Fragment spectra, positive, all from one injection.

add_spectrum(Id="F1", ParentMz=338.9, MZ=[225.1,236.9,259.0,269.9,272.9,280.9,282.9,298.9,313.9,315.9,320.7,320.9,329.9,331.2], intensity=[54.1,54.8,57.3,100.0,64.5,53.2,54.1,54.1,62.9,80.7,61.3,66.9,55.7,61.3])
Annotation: Likely inorganic or metal-containing ion. Confidence 0.65. Retention 2.1 min.

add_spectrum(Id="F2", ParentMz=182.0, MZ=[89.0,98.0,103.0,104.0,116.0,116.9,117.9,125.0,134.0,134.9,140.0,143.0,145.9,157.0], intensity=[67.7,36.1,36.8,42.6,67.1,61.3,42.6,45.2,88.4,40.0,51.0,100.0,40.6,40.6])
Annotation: Likely inorganic or metal-containing ion. Confidence 0.65. Retention 2.5 min.

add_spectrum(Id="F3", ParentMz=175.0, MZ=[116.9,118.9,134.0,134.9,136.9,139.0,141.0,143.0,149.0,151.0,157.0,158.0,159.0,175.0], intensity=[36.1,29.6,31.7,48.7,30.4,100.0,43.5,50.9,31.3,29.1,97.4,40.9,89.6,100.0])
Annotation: Likely inorganic or metal-containing ion. Confidence 0.65. Retention 2.5 min.

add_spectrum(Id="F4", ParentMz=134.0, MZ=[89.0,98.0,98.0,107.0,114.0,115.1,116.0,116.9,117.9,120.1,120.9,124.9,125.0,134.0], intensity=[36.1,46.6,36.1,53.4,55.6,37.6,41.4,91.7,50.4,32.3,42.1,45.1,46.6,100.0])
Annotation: Likely inorganic or metal-containing ion. Confidence 0.80. Retention 3.5 min.

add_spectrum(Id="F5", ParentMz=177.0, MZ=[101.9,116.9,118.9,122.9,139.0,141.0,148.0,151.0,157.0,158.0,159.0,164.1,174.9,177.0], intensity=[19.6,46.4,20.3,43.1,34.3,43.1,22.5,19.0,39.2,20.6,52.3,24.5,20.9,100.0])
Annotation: Likely inorganic or metal-containing ion. Confidence 0.65. Retention 2.5 min.

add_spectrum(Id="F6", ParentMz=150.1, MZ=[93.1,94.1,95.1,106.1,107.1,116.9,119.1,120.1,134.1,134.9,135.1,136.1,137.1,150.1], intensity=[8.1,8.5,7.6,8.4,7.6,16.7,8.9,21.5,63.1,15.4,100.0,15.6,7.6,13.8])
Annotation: Ion formula C10H16N+; adduct and structure open. A better scan would help confirm this. Retention 2.9 min.

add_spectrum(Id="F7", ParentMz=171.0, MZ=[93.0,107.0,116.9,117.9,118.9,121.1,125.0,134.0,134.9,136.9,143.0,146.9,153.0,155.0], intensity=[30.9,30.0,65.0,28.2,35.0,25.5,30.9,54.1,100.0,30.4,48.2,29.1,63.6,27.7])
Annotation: Likely inorganic or metal-containing ion. Confidence 0.80. Retention 2.3 min.

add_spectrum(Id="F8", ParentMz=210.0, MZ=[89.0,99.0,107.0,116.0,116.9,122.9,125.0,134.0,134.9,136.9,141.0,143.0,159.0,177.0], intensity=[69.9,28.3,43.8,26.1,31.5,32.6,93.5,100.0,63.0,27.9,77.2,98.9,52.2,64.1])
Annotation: Likely inorganic or metal-containing ion. Confidence 0.65. Retention 2.4 min.

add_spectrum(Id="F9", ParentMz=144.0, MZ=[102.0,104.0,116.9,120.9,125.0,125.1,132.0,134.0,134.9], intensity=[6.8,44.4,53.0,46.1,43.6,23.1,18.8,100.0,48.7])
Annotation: Likely inorganic or metal-containing ion. Confidence 0.65. Retention 2.7 min.

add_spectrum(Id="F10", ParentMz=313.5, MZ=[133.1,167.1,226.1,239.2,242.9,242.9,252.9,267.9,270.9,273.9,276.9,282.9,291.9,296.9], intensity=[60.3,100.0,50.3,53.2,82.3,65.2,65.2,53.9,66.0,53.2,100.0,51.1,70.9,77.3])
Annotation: Likely inorganic or metal-containing ion. Confidence 0.65. Retention 2.2 min.

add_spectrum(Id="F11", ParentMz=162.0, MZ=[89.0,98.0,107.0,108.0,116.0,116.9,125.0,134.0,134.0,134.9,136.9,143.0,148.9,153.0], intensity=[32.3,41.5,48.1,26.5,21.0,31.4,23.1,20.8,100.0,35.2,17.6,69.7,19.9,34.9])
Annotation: Likely inorganic or metal-containing ion. Confidence 0.80. Retention 2.3 min.

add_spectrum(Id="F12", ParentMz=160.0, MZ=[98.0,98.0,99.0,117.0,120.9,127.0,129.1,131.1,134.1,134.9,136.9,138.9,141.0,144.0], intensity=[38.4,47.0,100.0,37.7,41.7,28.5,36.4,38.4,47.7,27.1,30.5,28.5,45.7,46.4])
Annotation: Likely inorganic or metal-containing ion. Confidence 0.65. Retention 2.4 min.

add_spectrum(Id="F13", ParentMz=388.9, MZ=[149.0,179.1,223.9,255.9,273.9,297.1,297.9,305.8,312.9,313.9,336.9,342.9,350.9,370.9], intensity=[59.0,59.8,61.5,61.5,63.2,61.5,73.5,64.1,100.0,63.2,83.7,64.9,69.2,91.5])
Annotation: Likely inorganic or metal-containing ion. Confidence 0.65. Retention 2.5 min.

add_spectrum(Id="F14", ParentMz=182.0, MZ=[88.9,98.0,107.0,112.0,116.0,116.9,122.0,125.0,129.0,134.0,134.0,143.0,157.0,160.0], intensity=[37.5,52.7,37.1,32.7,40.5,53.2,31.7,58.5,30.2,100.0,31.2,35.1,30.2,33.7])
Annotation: Likely inorganic or metal-containing ion. Confidence 0.65. Retention 2.4 min.

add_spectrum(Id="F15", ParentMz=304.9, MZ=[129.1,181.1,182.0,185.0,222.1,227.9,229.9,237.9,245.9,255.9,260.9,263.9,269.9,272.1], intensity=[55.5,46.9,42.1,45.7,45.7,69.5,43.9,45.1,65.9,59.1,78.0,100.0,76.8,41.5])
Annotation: Likely inorganic or metal-containing ion. Confidence 0.65. Retention 2.2 min.

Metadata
Species: Homo sapiens
Acquired on: maXis
This injection: method: maXis qTOF, positive mode; material: sputum; clinical group: cystic fibrosis; extract: ethyl acetate then methanol
Data set: 4y longitudinal
Accession: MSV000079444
